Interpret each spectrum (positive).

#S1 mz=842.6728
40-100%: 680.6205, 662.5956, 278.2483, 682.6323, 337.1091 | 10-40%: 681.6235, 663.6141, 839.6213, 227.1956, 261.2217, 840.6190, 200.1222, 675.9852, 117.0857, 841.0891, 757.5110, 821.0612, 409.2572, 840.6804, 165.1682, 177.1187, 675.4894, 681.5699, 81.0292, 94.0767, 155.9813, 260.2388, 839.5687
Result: Ion formula probably C48H92NO10+. A better scan would help confirm this. Eluted at 9.4 min.

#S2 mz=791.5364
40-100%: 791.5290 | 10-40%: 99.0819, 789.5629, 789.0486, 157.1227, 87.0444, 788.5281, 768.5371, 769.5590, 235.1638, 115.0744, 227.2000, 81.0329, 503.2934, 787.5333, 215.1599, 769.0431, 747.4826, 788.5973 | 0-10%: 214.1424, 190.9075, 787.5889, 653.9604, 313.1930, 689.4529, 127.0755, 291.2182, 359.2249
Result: Small ions: 157.1227 C9H17O2+, 127.0755 C7H11O2+, 87.0444 C4H7O2+. No formula scored well. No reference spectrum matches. Eluted at 9.4 min.

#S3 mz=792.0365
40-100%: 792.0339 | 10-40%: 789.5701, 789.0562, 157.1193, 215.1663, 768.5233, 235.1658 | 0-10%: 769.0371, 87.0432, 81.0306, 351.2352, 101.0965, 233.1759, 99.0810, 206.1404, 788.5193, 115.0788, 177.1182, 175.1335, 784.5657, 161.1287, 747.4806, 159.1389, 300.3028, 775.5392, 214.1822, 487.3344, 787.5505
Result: Small ions: 161.1287 C7H17N2O2+, 101.0965 C6H13O+, 99.0810 C6H11O+. No formula scored well. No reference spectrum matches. Eluted at 9.4 min.

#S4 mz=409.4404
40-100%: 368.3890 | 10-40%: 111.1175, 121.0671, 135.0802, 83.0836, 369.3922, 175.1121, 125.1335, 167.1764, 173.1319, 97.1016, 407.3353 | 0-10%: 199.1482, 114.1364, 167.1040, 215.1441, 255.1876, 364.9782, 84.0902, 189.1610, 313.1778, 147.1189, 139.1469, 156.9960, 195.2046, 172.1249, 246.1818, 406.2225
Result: Small ions: 173.1319 C13H17+, 135.0802 C9H11O+, 97.1016 C7H13+. No formula scored well. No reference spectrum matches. Eluted at 9.4 min.

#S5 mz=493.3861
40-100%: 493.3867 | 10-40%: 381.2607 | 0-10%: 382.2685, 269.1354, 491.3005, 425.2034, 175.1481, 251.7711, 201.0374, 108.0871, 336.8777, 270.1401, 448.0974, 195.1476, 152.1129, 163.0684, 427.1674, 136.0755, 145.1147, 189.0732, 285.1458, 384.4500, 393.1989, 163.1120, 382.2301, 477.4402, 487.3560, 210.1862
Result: Ion formula probably C28H54NaO5+. Eluted at 9.5 min.
Peak formulas, by exact mass: 493.3867 C28H54NaO5+ precursor | 381.2607 C20H38NaO5+ (loss of C8H16) | 269.1354 C12H22NaO5+ | 189.0732 C6H14NaO5+ | 175.1481 C13H19+ | 163.1120 C11H15O+

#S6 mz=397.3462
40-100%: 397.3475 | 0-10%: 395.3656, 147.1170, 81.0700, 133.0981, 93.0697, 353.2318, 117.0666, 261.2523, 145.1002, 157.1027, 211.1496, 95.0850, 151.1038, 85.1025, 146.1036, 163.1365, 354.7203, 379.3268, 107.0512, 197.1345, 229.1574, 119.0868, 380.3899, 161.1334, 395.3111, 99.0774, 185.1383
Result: Ion formula probably C28H45O+. Eluted at 9.5 min.

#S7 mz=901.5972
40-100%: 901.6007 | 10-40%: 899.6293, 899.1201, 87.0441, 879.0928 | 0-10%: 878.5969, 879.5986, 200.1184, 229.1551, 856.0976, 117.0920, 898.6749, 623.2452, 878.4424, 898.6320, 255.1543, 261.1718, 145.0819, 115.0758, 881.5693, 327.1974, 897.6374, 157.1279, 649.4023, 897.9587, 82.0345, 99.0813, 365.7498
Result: Small ions: 115.0758 C6H11O2+, 87.0441 C4H7O2+. No formula scored well. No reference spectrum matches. Eluted at 9.5 min.

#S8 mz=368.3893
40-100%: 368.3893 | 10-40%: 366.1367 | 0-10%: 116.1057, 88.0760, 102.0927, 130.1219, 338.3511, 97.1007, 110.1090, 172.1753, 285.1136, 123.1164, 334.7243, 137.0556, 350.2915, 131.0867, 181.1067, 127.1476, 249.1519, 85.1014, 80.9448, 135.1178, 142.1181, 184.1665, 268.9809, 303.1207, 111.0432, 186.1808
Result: Ion formula probably C24H50NO+. The call may need more than this one scan. Eluted at 9.5 min.

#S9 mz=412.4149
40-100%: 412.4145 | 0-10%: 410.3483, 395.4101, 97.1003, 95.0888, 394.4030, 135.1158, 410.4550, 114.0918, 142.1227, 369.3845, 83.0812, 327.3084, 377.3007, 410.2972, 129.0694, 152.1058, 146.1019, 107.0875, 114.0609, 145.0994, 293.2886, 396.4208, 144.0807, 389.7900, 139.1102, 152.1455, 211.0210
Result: Ion formula probably C26H54NO2+. Eluted at 9.5 min.

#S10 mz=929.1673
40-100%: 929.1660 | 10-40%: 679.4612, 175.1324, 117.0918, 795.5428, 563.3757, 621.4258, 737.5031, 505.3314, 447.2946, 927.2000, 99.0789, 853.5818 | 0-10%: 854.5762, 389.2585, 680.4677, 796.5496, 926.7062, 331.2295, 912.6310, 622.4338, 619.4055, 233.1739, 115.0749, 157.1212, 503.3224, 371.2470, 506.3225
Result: Small ions: 115.0749 C6H11O2+. No formula scored well. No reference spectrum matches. Eluted at 9.5 min.

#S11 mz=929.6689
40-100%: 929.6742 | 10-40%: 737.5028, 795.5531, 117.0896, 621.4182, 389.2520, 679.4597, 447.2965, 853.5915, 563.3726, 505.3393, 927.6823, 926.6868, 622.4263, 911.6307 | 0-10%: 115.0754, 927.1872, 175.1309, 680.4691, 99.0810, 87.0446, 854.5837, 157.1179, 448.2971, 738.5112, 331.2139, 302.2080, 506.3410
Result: Small ions: 115.0754 C6H11O2+, 87.0446 C4H7O2+. No formula scored well. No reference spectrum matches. Eluted at 9.6 min.

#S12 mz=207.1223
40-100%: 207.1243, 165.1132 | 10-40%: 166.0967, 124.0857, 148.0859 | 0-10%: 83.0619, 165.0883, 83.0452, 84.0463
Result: Small ions: 166.0967 C8H12N3O+, 165.1132 C8H13N4+. No formula scored well. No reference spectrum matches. Eluted at 9.6 min.

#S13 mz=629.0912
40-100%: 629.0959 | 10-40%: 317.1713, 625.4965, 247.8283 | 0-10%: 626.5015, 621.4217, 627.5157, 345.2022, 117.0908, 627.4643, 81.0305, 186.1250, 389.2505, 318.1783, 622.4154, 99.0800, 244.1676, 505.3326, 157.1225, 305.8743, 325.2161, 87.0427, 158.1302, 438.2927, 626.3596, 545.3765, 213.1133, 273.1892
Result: Small ions: 157.1225 C9H17O2+, 117.0908 C6H13O2+. No formula scored well. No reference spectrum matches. Eluted at 9.6 min.

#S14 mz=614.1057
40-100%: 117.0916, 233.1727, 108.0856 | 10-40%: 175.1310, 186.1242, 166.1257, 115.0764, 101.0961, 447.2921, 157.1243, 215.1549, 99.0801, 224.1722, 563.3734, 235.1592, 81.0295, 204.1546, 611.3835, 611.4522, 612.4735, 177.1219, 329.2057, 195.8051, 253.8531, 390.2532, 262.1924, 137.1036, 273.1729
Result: Small ions: 101.0961 C6H13O+, 99.0801 C6H11O+. No formula scored well. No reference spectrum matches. Eluted at 9.6 min.

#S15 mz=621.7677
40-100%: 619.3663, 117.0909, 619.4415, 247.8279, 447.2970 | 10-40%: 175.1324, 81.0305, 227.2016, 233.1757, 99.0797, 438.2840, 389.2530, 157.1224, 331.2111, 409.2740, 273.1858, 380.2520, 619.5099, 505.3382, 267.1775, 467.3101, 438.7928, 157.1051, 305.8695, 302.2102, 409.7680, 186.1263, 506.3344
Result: Small ions: 157.1224 C9H17O2+, 117.0909 C6H13O2+. No formula scored well. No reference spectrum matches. Eluted at 9.6 min.

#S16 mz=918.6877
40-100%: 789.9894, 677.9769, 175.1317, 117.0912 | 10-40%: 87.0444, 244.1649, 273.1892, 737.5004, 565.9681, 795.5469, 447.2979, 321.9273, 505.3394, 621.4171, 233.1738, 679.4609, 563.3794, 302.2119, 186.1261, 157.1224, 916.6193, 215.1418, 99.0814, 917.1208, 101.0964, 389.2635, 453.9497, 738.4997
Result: Small ions: 157.1224 C9H17O2+, 117.0912 C6H13O2+, 101.0964 C6H13O+, 87.0444 C4H7O2+. No formula scored well. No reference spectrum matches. Eluted at 9.6 min.

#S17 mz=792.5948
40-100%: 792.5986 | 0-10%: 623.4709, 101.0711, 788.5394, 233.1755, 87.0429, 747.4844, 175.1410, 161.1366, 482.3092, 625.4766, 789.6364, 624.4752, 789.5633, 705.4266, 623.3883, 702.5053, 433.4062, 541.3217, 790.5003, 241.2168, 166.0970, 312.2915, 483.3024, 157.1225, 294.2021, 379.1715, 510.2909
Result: Ion formula probably C44H83NNaO9+. This ion alone may not settle the call. Eluted at 9.6 min.

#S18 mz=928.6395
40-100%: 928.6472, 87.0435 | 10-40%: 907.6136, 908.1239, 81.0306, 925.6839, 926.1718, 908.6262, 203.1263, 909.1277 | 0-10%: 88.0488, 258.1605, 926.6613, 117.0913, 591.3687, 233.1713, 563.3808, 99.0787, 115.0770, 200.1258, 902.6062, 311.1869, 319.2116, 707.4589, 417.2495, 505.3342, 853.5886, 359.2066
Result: Small ions: 117.0913 C6H13O2+, 87.0435 C4H7O2+. No formula scored well. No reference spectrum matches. Eluted at 9.7 min.

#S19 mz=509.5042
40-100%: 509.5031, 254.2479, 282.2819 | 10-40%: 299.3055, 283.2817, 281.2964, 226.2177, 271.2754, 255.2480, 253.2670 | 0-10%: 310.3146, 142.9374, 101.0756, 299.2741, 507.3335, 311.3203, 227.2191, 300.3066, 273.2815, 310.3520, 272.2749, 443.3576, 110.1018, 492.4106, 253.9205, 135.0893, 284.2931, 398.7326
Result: The ion is C32H65N2O2+. A better scan would help confirm this. Eluted at 9.7 min.

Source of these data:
Source: Homo sapiens
Instrument: maXis
Study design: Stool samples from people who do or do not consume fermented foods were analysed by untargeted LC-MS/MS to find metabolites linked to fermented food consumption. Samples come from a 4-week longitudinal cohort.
Sample metadata: material: feces
Title: Danone fermentation study
Tags: fecal, fermentation, fermented foods
